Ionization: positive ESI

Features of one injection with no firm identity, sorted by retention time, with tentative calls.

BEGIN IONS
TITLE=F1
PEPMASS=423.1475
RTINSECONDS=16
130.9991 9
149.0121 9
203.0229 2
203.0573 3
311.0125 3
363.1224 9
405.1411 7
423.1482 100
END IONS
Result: Ion formula C15H28NaO12+; adduct and structure open. A better scan would help confirm this.

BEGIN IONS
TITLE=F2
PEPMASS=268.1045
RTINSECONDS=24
131.0028 15
136.0615 100 C5H6N5+
137.0456 30 C5H5N4O+
149.0120 8
177.0061 6
END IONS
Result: [M+H]+ of C10H13N5O4; best candidate, uncertain: Adenosine, Nc1ncnc2c1ncn2C1OC(CO)C(O)C1O. Confidence 0.66.
Ranked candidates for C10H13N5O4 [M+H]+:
  Adenosine, Nc1ncnc2c1ncn2C1OC(CO)C(O)C1O (66%)
  other (34%)

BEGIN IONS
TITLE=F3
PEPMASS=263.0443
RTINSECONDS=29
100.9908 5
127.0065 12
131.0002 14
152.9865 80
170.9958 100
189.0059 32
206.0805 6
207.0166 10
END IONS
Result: Reads as metal adduct ion. Confidence 0.66.

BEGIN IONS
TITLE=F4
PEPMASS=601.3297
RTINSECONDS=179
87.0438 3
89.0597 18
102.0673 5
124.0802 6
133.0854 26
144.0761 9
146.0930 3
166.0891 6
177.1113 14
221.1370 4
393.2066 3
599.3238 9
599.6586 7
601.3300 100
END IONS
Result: Small ions: 89.0597 C4H9O2+, 87.0438 C4H7O2+. Often a marker: 89.0597 (polyethylene glycol unit); isomers are possible.

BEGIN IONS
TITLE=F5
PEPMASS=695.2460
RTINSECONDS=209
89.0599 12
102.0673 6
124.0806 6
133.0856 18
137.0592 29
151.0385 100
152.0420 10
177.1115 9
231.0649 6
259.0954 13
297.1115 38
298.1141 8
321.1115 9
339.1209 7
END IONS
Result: Small ions: 89.0599 C4H9O2+.

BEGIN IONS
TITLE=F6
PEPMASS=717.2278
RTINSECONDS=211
87.0445 5 C4H7O2+
89.0594 17
102.0678 6
124.0802 8
133.0855 23
144.0758 6
146.0936 6
151.0379 7
166.0887 5
177.1115 15
285.0754 5 C16H13O5+
713.7997 5
713.9979 6
717.2280 100 precursor
END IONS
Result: Ion formula probably C40H38NaO11+. Another ion of the same compound would help confirm this. Confidence 0.58.

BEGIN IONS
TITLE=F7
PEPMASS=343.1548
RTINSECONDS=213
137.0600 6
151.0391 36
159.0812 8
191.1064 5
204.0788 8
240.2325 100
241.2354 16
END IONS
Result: Likely formula C20H22O5 ([M+H]+, ion C20H23O5+). Some main peaks are unassigned, so the spectrum may be mixed.

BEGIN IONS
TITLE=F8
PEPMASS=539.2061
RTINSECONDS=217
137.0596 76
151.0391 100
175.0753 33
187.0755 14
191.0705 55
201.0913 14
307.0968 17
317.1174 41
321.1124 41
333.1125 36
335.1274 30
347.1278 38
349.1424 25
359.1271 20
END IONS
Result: Not annotated.

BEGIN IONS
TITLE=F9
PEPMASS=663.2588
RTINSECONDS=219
89.0603 13
133.0860 17
137.0596 100 C8H9O2+
151.0390 74 C8H7O3+
191.0708 20 C11H11O3+
259.0963 12 C15H15O4+
297.1120 70 C18H17O4+
298.1160 14
309.1120 12 C19H17O4+
321.1126 23 C20H17O4+
323.1286 12 C20H19O4+
335.1278 19 C21H19O4+
347.1278 11 C22H19O4+
483.1811 12 C30H27O6+
END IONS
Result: Ion formula probably C40H39O9+. Confidence 0.59.

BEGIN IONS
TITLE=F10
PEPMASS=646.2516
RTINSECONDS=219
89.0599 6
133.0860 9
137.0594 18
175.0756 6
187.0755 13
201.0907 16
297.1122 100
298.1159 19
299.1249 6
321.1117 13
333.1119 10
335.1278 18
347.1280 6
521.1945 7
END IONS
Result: Small ions: 133.0860 C6H13O3+, 89.0599 C4H9O2+.

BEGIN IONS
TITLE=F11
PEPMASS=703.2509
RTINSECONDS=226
87.0442 16 C4H7O2+
89.0601 42
102.0683 22
124.0808 50
133.0865 83
144.0779 31
146.0936 16
151.0387 22 C8H7O3+
166.0895 17
177.1121 46
188.1024 12
303.1712 19 C20H24NaO+
701.2269 14
703.2501 100 precursor
END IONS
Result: Ion formula probably C40H40NaO10+. A better scan would help confirm this. Confidence 0.68.
Ranked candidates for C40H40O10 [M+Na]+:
  Ramonanin B, (rel)-, C=C1C(c2ccc(O)c(OC)c2)OC(c2ccc(O)c(OC)c2)C12CCC1=C(C2)C(c2ccc(O)c(OC)c2)OC1c1ccc(O)c(OC)c1 (27%)
  C=C1C(c2ccc(O)c(OC)c2)OC(c2ccc(O)c(OC)c2)C12CCC1=C(C2)C(c2ccc(O)c(CO)c2)OC1c1ccc(O)c(CO)c1 (3%)
  other (70%)

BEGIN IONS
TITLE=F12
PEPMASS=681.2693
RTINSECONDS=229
89.0599 5
133.0860 9
137.0596 26 C8H9O2+
144.0768 4
151.0392 100 C8H7O3+
152.0424 10
177.1121 5
193.0856 4 C11H13O3+
259.0960 9 C15H15O4+
297.1131 10 C18H17O4+
539.2045 4
678.3835 4
678.5836 4
END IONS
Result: [M+H]+ of C40H40O10; best candidate, uncertain: Ramonanin B, (rel)-, C=C1C(c2ccc(O)c(OC)c2)OC(c2ccc(O)c(OC)c2)C12CCC1=C(C2)C(c2ccc(O)c(OC)c2)OC1c1ccc(O)c(OC)c1. Confidence 0.55.
Ranked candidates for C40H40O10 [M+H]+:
  Ramonanin B, (rel)-, C=C1C(c2ccc(O)c(OC)c2)OC(c2ccc(O)c(OC)c2)C12CCC1=C(C2)C(c2ccc(O)c(OC)c2)OC1c1ccc(O)c(OC)c1 (55%)
  other (45%)

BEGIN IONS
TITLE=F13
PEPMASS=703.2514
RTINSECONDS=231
89.0608 19
102.0672 7
124.0794 7
133.0859 46
137.0600 8 C8H9O2+
144.0774 12
146.0926 9
151.0391 12 C8H7O3+
166.0902 10
177.1117 23
188.1029 8
192.1010 7
701.3935 8
703.2526 100 precursor
END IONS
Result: Ion formula probably C40H40NaO10+. A better scan would help confirm this. Confidence 0.69.
Ranked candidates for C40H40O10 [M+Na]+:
  Ramonanin B, (rel)-, C=C1C(c2ccc(O)c(OC)c2)OC(c2ccc(O)c(OC)c2)C12CCC1=C(C2)C(c2ccc(O)c(OC)c2)OC1c1ccc(O)c(OC)c1 (27%)
  C=C1C(c2ccc(O)c(OC)c2)OC(c2ccc(O)c(OC)c2)C12CCC1=C(C2)C(c2ccc(O)c(CO)c2)OC1c1ccc(O)c(CO)c1 (3%)
  other (70%)

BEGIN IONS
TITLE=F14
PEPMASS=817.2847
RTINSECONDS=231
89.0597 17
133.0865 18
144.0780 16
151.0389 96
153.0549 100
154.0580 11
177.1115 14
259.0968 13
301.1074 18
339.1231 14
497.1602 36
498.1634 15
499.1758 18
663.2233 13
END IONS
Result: Small ions: 153.0549 C8H9O3+, 133.0865 C6H13O3+, 89.0597 C4H9O2+. Often a marker: 133.0865 (polyethylene glycol unit), 89.0597 (polyethylene glycol unit); isomers are possible.

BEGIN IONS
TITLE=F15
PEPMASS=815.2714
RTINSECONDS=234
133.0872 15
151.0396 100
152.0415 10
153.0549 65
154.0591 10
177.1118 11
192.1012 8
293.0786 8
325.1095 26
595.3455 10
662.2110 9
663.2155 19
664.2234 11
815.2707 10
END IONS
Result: Small ions: 153.0549 C8H9O3+.

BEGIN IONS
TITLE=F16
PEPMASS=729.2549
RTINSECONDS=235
87.0434 9 C4H7O2+
89.0601 28 C4H9O2+
124.0810 16
133.0865 51 C6H13O3+
137.0592 13 C8H9O2+
144.0768 23
151.0396 100 C8H7O3+
152.0396 9
155.0984 9
166.0900 15
177.1121 23 C8H17O4+
188.1050 11
210.1170 11
727.3107 15
END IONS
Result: Likely formula C40H40O13 ([M+H]+, ion C40H41O13+). A better scan would help confirm this. Confidence 0.81.

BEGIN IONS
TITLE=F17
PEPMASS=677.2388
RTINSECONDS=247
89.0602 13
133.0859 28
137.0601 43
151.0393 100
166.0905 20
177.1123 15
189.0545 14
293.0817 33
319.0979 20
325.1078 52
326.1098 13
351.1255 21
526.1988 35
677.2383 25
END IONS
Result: Small ions: 137.0601 C8H9O2+, 133.0859 C6H13O3+, 89.0602 C4H9O2+. Often a marker: 133.0859 (polyethylene glycol unit); isomers are possible.

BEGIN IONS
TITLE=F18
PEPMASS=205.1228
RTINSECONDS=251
105.0702 29 C8H9+
131.0499 33 C9H7O+ (C4H10O lost)
131.0857 100 C10H11+ (C3H6O2 lost)
145.0641 36 C10H9O+ (C3H8O lost)
145.1014 65 C11H13+ (C2H4O2 lost)
158.0739 36
159.0804 67 C11H11O+ (C2H6O lost)
160.9920 92
161.0581 31
161.9990 48
173.0955 38 C12H13O+ (CH4O lost)
179.0015 67
180.0090 60
197.0115 41
END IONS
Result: Ion formula probably C13H17O2+. Confidence 0.89.

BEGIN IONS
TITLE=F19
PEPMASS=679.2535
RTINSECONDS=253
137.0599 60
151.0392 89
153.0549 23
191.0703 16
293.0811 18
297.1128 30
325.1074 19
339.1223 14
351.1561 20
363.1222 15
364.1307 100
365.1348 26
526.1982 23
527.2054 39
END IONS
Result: Small ions: 153.0549 C8H9O3+. Candidate ion formulas, none certain: C26H44N2NaO17+ (score 0.11, explains 100%); C28H43N2O17+ (score 0.10, explains 100%).

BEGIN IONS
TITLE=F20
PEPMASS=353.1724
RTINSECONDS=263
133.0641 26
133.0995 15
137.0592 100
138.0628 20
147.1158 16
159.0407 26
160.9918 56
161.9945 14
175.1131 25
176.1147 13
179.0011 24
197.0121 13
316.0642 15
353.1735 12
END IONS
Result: [M+Na]+ of C20H26O4; a weak lead is dihydroguaiaretic acid, COc1cc(CC(C)C(C)Cc2ccc(O)c(OC)c2)ccc1O or something close to it.

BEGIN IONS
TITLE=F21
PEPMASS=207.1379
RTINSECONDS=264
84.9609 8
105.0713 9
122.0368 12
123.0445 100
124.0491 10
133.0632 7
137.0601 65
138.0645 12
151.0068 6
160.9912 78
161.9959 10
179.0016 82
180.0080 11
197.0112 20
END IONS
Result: Small ions: 137.0601 C8H9O2+, 123.0445 C7H7O2+.

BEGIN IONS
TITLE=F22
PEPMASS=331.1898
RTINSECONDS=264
122.0362 5
133.0650 20 C9H9O+
137.0600 100 C8H9O2+ (piece *Cc1ccc(O)c(OC)c1)
138.0634 9
146.0741 5
175.1128 17 C12H15O+
END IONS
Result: Likely dihydroguaiaretic acid, COc1cc(CC(C)C(C)Cc2ccc(O)c(OC)c2)ccc1O (C20H26O4, [M+H]+). Likely class: Dibenzylbutane lignans. Confidence 0.73.
Ranked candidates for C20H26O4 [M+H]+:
  dihydroguaiaretic acid, COc1cc(CC(C)C(C)Cc2ccc(O)c(OC)c2)ccc1O (73%)
  other (27%)

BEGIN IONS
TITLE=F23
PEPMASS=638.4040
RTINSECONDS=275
89.0586 12
102.0677 6
133.0858 15
134.0601 95 C8H8NO+
135.0614 11
152.0707 100 C8H10NO2+
153.0742 6
166.0885 10
177.1135 7
470.3290 6
487.3465 5
635.3935 14
636.3906 7
638.4033 14 precursor
END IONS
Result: [M+H]+ of C38H55NO7; a weak lead is CNc1ccccc1C(=O)OC1CC2(C)C(O)CC3(C)C(C(=O)CC4C5(C)CCC(O)C(C)(CO)C5CCC43C)C2CC1(C)C=O or something close to it. A better scan would help confirm this. Confidence 0.51.
Ranked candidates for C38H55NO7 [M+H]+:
  CNc1ccccc1C(=O)OC1CC2(C)C(O)CC3(C)C(C(=O)CC4C5(C)CCC(O)C(C)(CO)C5CCC43C)C2CC1(C)C=O (36%)
  CNc1ccccc1C(=O)OC1CC2(C)C(O)CC3(C)C4(C)CCC5C(C)(CO)C(O)CCC5(C)C4CC4OC43C2CC1(C)C=O (15%)
  other (49%)

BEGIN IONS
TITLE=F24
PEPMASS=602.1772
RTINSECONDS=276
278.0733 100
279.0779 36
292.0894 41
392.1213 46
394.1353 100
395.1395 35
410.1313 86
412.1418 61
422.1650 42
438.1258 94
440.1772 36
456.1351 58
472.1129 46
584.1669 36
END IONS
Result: Losses from the precursor: H2O to 584.1669. Candidate ion formulas, none certain: C31H28N3O10+ (score 0.16, explains 96%).

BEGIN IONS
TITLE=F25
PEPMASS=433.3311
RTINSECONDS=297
106.0497 8
107.0849 7 C8H11+
135.1171 5 C10H15+
145.0620 14
145.1032 5
147.1170 17 C11H15+
159.1194 7
161.1309 9
173.1324 9 C13H17+
255.2117 78 C19H27+
256.2140 15
273.2212 100 C19H29O+
274.2264 19
415.3237 21
END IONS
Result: Likely trihydroxycholestanoic acid, CC(CCCC(C)C1CCC2C3C(O)CC4CC(O)CCC4(C)C3CC(O)C12C)C(=O)O or a close isomer (C27H46O5, [M+H-H2O]+). A better scan would help confirm this. Confidence 0.78.
Ranked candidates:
  trihydroxycholestanoic acid, CC(CCCC(C)C1CCC2C3C(O)CC4CC(O)CCC4(C)C3CC(O)C12C)C(=O)O as [M+H-H2O]+ (12%)
  3beta,7alpha-Dihydroxy-5-cholestenoate, CC(CCCC(C)C1CCC2C3C(O)C=C4CC(O)CCC4(C)C3CCC12C)C(=O)O as [M+H]+ (4%)
  3beta,4beta-dihydroxycholest-5-en-26-oate, CC(CCCC(C)C1CCC2C3CC=C4C(O)C(O)CCC4(C)C3CCC12C)C(=O)O as [M+H]+ (3%)
  other (81%)

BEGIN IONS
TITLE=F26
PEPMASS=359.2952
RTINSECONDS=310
81.0708 19 C6H9+
93.0711 28
95.0855 40 C7H11+
107.0860 44 C8H11+
109.1014 39 C8H13+
121.1010 48 C9H13+
135.1170 100 C10H15+
147.1175 21 C11H15+
149.1320 70 C11H17+
161.1322 18 C12H17+
163.1480 44 C12H19+
189.1630 18 C14H21+
195.1371 29
359.2949 43 precursor
END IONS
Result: [M+H-H2O]+ of C24H40O3; a weak lead is Lithocholic acid, CC(CCC(=O)O)C1CCC2C3CCC4CC(O)CCC4(C)C3CCC12C or something close to it. Likely class: Steroids and steroid derivatives. Confidence 0.54.
Ranked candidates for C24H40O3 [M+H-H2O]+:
  Lithocholic acid, CC(CCC(=O)O)C1CCC2C3CCC4CC(O)CCC4(C)C3CCC12C (47%)
  CC(CCC(=O)O)C1CCC2C3CCC4CCCC(O)C4(C)C3CCC12C (4%)
  CC(CCC1CCC2C3CCC4CC(O)CCC4(C)C3CCC12C)C(=O)O (3%)
  other (46%)

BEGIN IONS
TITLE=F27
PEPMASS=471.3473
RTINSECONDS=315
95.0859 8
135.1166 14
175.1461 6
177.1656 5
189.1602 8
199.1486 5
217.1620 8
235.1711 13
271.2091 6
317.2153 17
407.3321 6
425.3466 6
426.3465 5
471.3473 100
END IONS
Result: Ion formula C30H47O4+; adduct and structure open. A better scan would help confirm this.

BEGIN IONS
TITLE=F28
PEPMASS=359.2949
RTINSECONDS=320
81.0704 36 C6H9+
93.0707 31 C7H9+
95.0861 70 C7H11+
107.0862 50 C8H11+
109.1017 58 C8H13+
121.1015 88 C9H13+
133.1011 39 C10H13+
135.1160 100 C10H15+
147.1165 37 C11H15+
149.1338 67
161.1324 32 C12H17+
163.1473 46 C12H19+
177.1637 37 C13H21+
359.2932 41 precursor
END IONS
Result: [M+H-H2O]+ of C24H40O3; best candidate, uncertain: Lithocholic acid, CC(CCC(=O)O)C1CCC2C3CCC4CC(O)CCC4(C)C3CCC12C. Likely class: Steroids and steroid derivatives. Confidence 0.59.
Ranked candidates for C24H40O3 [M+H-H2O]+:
  Lithocholic acid, CC(CCC(=O)O)C1CCC2C3CCC4CC(O)CCC4(C)C3CCC12C (59%)
  CC(CCC(=O)O)C1CCC2C3CCC4CCCC(O)C4(C)C3CCC12C (4%)
  7alpha-Hydroxy-5beta-cholan-24-oic Acid, CC(CCC(=O)O)C1CCC2C3C(O)CC4CCCCC4(C)C3CCC12C (3%)
  other (34%)

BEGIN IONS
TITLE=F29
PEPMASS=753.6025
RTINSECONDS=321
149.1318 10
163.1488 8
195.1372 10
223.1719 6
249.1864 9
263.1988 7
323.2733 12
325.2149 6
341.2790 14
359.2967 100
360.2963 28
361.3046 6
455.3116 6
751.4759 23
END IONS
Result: Ion formula C48H81O6+; adduct and structure open. A better scan would help confirm this.
